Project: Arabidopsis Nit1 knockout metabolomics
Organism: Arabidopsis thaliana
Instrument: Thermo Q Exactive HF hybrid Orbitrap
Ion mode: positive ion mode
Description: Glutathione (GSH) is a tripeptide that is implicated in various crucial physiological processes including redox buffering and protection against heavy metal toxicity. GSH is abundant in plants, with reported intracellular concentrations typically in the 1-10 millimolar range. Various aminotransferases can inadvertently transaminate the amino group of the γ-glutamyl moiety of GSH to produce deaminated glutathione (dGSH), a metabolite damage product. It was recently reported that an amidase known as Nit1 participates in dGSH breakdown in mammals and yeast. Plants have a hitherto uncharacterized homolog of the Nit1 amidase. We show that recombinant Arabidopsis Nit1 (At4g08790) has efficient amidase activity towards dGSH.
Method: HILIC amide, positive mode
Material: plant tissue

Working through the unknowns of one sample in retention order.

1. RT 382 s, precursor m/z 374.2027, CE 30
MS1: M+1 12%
85.028:32|89.060:358 (C4H9O2+)|107.070:40 (C4H11O3+)|133.086:221 (C6H13O3+)|151.096:37|177.113:41 (C8H17O4+)|195.123:999 (C8H19O5+)
Assignment: Tentatively OCCOCCOCCOCCOC1OC(CO)C(O)C(O)C1O or a related isomer (C14H28O10, [M+NH4]+). Likely class: Organooxygen compounds. Confidence 0.69.
Possible structures for C14H28O10 [M+NH4]+ (probability): OCCOCCOCCOCCOC1OC(CO)C(O)C(O)C1O 0.69; something else 0.31

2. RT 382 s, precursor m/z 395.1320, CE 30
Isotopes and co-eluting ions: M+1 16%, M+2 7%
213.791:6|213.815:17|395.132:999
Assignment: The ion is C14H28KO10+. This ion alone may not settle the call.

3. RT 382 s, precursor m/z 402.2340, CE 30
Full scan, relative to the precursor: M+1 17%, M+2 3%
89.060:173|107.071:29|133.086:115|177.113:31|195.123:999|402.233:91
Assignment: Formula candidates: C16H36NO10+ (92% of fragment height). The first would be C16H32O10 as [M+NH4]+. Assuming C16H36NO10+: main product ions: 195.123 C8H19O5+, 133.086 C6H13O3+, 89.060 C4H9O2+.

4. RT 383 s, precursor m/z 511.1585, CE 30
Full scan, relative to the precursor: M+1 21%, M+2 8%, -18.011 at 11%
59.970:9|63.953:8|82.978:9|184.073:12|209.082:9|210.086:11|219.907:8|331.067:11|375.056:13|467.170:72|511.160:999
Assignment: The ion is C22H32KO11+. This ion alone may not settle the call.

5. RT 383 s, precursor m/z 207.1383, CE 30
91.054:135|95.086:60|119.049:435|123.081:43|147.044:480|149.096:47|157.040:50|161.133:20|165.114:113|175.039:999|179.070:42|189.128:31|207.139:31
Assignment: The ion is C13H19O2+. This scan alone may not settle the call. Some main peaks are unassigned, so the spectrum may be mixed. The spectrum may be mixed.

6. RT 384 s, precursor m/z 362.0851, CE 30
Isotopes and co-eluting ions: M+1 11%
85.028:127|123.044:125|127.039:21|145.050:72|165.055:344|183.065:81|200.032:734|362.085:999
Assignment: Precursor loses C6H10O5 to 200.032. Formula candidates: C10H21NO11P+ (100% of fragment height); C15H17NNaO8+ (100% of fragment height). Assuming C10H21NO11P+: peaks explained: 200.032 C4H11NO6P+, 183.065 C9H11O4+, 165.055 C9H9O3+, 145.050 C6H9O4+, 123.044 C7H7O2+, 85.028 C4H5O2+.

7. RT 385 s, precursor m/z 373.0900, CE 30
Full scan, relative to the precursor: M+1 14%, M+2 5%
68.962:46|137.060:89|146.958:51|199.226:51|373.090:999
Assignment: The ion is C14H22KO9+. This ion alone may not settle the call.

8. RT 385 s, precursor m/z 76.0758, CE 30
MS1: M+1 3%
58.065:999 (C3H8N+)|59.049:20|76.076:81 (precursor)
Assignment: Likely 1-Amino-2-propanol, CC(O)CN (C3H9NO, [M+H]+). Likely class: Organonitrogen compounds. Confidence 0.73.
Possible structures for C3H9NO [M+H]+ (probability): 1-Amino-2-propanol, CC(O)CN 0.73; 3-Amino-1-propanol, NCCCO 0.08; Alaninol, CC(N)CO 0.06; something else 0.13

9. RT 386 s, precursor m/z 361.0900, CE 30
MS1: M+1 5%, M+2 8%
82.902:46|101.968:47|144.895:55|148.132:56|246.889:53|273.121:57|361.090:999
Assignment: The ion is C13H22KO9+. This ion alone may not settle the call.

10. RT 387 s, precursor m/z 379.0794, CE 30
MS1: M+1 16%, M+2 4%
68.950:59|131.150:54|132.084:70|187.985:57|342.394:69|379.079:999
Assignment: The ion is C16H20KO8+. This ion alone may not settle the call.

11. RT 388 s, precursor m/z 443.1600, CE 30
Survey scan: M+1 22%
81.045:24|122.071:717 (C6H8N3+)|123.079:196 (C6H9N3+•)|172.042:22|213.988:29|281.107:794 (C12H17N4O2S+)|443.160:999 (precursor)
Assignment: Ion formula probably C18H27N4O7S+. Confidence 0.67.
Possible structures for C18H26N4O7S [M+H]+ (probability): Cc1ncc(Cn2c(C)c(CCOC3OC(CO)C(O)C(O)C3O)sc2=O)c(N)n1 (in silico) 0.17; something else 0.83

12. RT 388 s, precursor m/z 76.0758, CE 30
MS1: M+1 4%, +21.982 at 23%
58.065:999 (C3H8N+)|59.050:31|76.076:120 (precursor)
Assignment: Tentatively 1-Amino-2-propanol, CC(O)CN (C3H9NO, [M+H]+). Likely class: Organonitrogen compounds. Confidence 0.52.
Possible structures for C3H9NO [M+H]+ (probability): 1-Amino-2-propanol, CC(O)CN 0.52; 3-Amino-1-propanol, NCCCO 0.10; Alaninol, CC(N)CO 0.05; something else 0.33

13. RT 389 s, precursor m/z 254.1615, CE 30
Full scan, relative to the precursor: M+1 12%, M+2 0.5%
167.118:24|194.129:77 (C10H16N3O+)|195.113:632 (C10H15N2O2+)|237.135:43 (C11H17N4O2+)|254.161:999 (precursor)
Assignment: Tentatively Verpacamide A, NC(N)=NCCCC1NC(=O)C2CCCN2C1=O or a related isomer (C11H19N5O2, [M+H]+). Likely class: Carboxylic acids and derivatives. Confidence 0.60.
Possible structures for C11H19N5O2 [M+H]+ (probability): Verpacamide A, NC(N)=NCCCC1NC(=O)C2CCCN2C1=O 0.60; something else 0.40

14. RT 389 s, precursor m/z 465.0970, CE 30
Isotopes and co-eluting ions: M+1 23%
85.029:21|127.039:31|217.043:999 (C11H9N2OS+)|421.108:69 (C19H21N2O7S+)|465.097:230 (precursor)
Assignment: Tentatively Hydroxycamalexin-#1 O-Malonylhexoside, O=C(O)CC(=O)OCC1OC(Oc2ccc3[nH]cc(-c4nccs4)c3c2)C(O)C(O)C1O or a related isomer (C20H20N2O9S, [M+H]+). Likely class: Indoles and derivatives. Confidence 0.66.
Possible structures for C20H20N2O9S [M+H]+ (probability): Hydroxycamalexin-#1 O-Malonylhexoside, O=C(O)CC(=O)OCC1OC(Oc2ccc3[nH]cc(-c4nccs4)c3c2)C(O)C(O)C1O 0.66; O=C(O)CC(=O)OCC1OC(Oc2cccc3[nH]cc(-c4nccs4)c23)C(O)C(O)C1O (in silico) 0.03; something else 0.31

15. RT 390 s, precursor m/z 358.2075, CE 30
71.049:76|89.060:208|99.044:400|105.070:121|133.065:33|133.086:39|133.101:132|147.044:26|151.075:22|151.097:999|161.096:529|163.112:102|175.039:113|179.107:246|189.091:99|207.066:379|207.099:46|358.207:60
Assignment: Formula candidates: C14H32NO9+ (84% of fragment height). The first would be C14H28O9 as [M+NH4]+. Assuming C14H32NO9+: fragments: 189.091 C12H13O2+, 179.107 C11H15O2+, 175.039 C10H7O3+, 163.112 C11H15O+, 161.096 C11H13O+, 151.097 C6H15O4+, 133.101 C10H13+, 105.070 C8H9+, 99.044 C5H7O2+, 89.060 C4H9O2+, 71.049 C4H7O+. The spectrum may be mixed.

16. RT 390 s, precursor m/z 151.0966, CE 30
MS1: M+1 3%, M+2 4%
89.060:999 (C4H9O2+)
Assignment: Likely formula C6H14O4 ([M+H]+, ion C6H15O4+). Confidence 0.78.
Possible structures for C6H14O4 [M+H]+ (probability): Triethylene glycol, OCCOCCOCCO 0.41; something else 0.59

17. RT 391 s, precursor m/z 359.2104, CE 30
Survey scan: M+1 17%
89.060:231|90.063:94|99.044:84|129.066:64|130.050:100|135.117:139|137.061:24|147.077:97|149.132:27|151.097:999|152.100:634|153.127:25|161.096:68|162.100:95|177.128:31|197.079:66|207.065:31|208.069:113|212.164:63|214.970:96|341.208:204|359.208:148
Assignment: Small ions: 151.097 C6H15O4+, 147.077 C5H11N2O3+, 135.117 C10H15+, 130.050 C5H8NO3+, 129.066 C5H9N2O2+, 99.044 C5H7O2+, 89.060 C4H9O2+.

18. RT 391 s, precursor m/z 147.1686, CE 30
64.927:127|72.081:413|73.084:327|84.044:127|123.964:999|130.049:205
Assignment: The ion is C7H20N3+. The selected precursor is its M+1 isotope peak. The spectrum may be mixed.

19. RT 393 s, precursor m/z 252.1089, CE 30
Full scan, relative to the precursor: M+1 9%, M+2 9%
55.055:29|61.011:134 (C2H5S+)|69.070:86 (C5H9+)|82.065:64 (C5H8N+)|83.073:136|93.070:39|95.086:42 (C7H11+)|96.081:999 (C6H10N+)|96.978:24|108.081:42 (C7H10N+)|110.096:210 (C7H12N+)|119.086:24|121.101:22|134.096:219 (C9H12N+)|136.112:212 (C9H14N+)|137.120:24|138.128:612 (C9H16N+)|170.100:141 (C9H16NS+)|184.116:213 (C10H18NS+)|185.123:60|202.126:31|252.109:57 (precursor)
Assignment: Ion formula probably C10H22NO2S2+. This ion alone may not settle the call. Confidence 0.86.

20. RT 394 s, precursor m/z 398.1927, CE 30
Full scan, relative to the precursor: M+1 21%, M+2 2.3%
129.066:120 (C5H9N2O2+)|130.050:23|147.076:52 (C5H11N2O3+)|175.039:179 (C10H7O3+)|202.126:33|204.121:22|207.066:999 (C11H11O4+)|236.114:45 (C9H18NO6+)|353.135:41 (C16H21N2O7+)
Assignment: Likely formula C18H24N2O7 ([M+NH4]+, ion C18H28N3O7+). Likely class: Carboxylic acids and derivatives. Confidence 0.87.
Possible structures for C18H24N2O7 [M+NH4]+ (probability): CCOc1c(OC)cc(C=CC(=O)NC(CCC(N)=O)C(=O)O)cc1OC (in silico) 0.13; something else 0.87

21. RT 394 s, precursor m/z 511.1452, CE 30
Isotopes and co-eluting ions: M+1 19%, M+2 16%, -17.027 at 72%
61.011:36|83.073:39|85.029:26|96.081:173 (C6H10N+)|110.097:50 (C7H12N+)|134.097:79 (C9H12N+)|136.112:117 (C9H14N+)|138.128:348 (C9H16N+)|170.100:72 (C9H16NS+)|184.116:333 (C10H18NS+)|185.123:125|202.127:36|252.109:999|414.161:93 (C16H32NO7S2+)
Assignment: Tentatively (Methylsulfinyl)octyl glucosinolate, C[S+]([O-])CCCCCCCCC(=NOS(=O)(=O)O)SC1OC(CO)C(O)C(O)C1O (C16H31NO10S3, [M+NH4]+). Likely class: Organooxygen compounds. Confidence 0.66.
Possible structures for C16H31NO10S3 [M+NH4]+ (probability): (Methylsulfinyl)octyl glucosinolate, C[S+]([O-])CCCCCCCCC(=NOS(=O)(=O)O)SC1OC(CO)C(O)C(O)C1O 0.66; something else 0.34

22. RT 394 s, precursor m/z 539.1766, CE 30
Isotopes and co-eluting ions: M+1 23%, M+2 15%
61.011:26|83.073:35|96.081:139 (C6H10N+)|96.978:27|110.097:40|134.097:68 (C9H12N+)|136.112:100 (C9H14N+)|138.128:316 (C9H16N+)|170.100:70 (C9H16NS+)|184.116:351 (C10H18NS+)|185.123:124|202.126:55 (C10H20NOS+)|203.110:20|213.075:22|252.109:999|381.139:21|414.162:82 (C16H32NO7S2+)
Assignment: Ion formula probably C18H39N2O10S3+. Confidence 0.58.
Possible structures for C18H35NO10S3 [M+NH4]+ (probability): Glucocamelinin, C[S+]([O-])CCCCCCCCCCC(=NOS(=O)(=O)O)SC1OC(CO)C(O)C(O)C1O 0.43; something else 0.57
